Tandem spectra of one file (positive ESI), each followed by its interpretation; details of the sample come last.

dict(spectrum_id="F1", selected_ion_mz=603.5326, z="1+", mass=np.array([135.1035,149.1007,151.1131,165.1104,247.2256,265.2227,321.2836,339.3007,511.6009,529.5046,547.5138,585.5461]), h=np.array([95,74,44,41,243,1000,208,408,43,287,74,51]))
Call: The ion is C39H71O4+. A better scan would help confirm this. RT 23.2 min.

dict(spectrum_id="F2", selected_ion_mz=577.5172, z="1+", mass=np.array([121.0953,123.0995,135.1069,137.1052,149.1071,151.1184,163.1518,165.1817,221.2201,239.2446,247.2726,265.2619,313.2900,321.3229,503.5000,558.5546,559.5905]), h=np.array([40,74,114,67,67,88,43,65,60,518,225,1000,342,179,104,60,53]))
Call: The ion is C37H69O4+. A better scan would help confirm this. RT 23.2 min.

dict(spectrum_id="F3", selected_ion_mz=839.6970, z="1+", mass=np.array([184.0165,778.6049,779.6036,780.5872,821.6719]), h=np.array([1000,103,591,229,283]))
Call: Best ion formula, uncertain: C49H96N2O6P+. A better scan would help confirm this. RT 23.2 min.

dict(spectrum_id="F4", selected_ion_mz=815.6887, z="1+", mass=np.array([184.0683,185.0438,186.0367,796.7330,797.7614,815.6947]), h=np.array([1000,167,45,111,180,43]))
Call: Best ion formula, uncertain: C47H94N2O6P+. What was isolated is the M+2 isotope of that ion. RT 23.3 min.

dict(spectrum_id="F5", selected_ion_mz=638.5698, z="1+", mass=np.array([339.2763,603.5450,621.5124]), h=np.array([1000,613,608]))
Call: The ion is C39H76NO5+. A better scan would help confirm this. Much of the strong signal is not assigned to this ion. RT 23.2 min.

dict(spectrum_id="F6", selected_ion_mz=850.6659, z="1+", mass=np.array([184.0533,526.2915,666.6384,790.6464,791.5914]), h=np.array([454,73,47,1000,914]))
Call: The ion is C50H93NO7P+. A better scan would help confirm this. RT 23.7 min.

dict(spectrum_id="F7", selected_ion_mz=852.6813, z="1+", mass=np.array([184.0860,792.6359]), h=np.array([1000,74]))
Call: Best ion formula, uncertain: C50H95NO7P+. A better scan would help confirm this. RT 23.8 min.

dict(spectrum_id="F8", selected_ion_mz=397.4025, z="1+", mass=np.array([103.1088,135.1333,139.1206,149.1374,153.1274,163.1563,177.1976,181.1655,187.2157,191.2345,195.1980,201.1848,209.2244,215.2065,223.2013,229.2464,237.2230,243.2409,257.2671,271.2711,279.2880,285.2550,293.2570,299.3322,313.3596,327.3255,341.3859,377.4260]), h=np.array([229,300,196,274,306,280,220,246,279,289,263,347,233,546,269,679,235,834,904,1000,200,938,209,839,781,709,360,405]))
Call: Best ion formula, uncertain: C26H53O2+. A better scan would help confirm this. Much of the strong signal is not assigned to this ion. RT 23.0 min.

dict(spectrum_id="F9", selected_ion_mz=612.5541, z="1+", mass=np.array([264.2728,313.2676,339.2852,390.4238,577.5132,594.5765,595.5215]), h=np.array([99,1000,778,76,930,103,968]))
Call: Best ion formula, uncertain: C37H74NO5+. A better scan would help confirm this. RT 23.1 min.

dict(spectrum_id="F10", selected_ion_mz=792.6698, z="1+", mass=np.array([252.2688,264.2684,265.2718,282.2792,614.6231]), h=np.array([127,1000,87,121,44]), ann=["C17H34N+","C18H34N+","","C18H36NO+","C42H80NO+"])
Call: Likely the lipid HexCer 42:2;O2 (C48H91NO8, [M+H-H2O]+). RT 23.3 min.

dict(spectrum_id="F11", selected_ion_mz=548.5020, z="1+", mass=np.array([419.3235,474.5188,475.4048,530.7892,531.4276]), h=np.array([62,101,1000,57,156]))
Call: The ion is C35H66NO3+. A better scan would help confirm this. RT 23.2 min.

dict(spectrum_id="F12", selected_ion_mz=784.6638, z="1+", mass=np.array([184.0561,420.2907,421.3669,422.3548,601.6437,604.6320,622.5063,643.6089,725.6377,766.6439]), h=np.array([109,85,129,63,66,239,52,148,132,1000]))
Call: Best ion formula, uncertain: C46H90NO8+. RT 23.4 min.

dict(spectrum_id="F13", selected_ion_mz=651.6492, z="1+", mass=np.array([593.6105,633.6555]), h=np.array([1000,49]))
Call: Reads as inorganic or metal-containing ion. A better scan would help confirm this. RT 23.7 min.

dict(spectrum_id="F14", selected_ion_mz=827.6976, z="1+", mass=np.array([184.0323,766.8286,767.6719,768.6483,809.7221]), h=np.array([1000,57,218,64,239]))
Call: Best ion formula, uncertain: C48H96N2O6P+. A better scan would help confirm this. RT 23.5 min.

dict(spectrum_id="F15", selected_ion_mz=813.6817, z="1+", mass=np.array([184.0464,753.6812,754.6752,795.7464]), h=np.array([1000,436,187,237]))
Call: Best ion formula, uncertain: C47H94N2O6P+. A better scan would help confirm this. RT 23.5 min.

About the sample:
Organism: Homo sapiens
Material: plasma
Method: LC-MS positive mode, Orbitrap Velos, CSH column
Extract: modified Folch chloroform/methanol
Data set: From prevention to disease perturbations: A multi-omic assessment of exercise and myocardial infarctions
